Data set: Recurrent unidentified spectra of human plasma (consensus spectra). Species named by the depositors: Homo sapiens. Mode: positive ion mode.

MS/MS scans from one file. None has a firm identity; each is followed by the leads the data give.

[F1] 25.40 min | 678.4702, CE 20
678.4705 15 precursor
184.0732 100 C5H15NO4P+
133.0858 5
89.0596 4
Call: Likely the lipid PC 27:1;O (C35H68NO9P, [M+H]+).

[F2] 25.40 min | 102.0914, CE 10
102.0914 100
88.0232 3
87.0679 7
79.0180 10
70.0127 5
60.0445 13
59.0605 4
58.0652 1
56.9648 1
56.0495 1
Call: Tentative composition C5H12NO+. The call may need more than this one scan.

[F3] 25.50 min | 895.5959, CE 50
895.5956 100 precursor
640.3577 5
639.3547 48 C28H56NaO14+
595.3282 6
551.3022 2 C24H48NaO12+
287.1436 2
184.0700 9
124.9963 5
111.0378 2
86.0928 8
Call: [M+Na]+ of C44H88O16; a weak lead is CCCCCCCCCCCCCCCC(=O)OCCOCCOCCOCCOCCOCCOCCOCCOCCOCCOCCOCCOCCOCCO or something close to it. Another ion of the same compound would help confirm this.
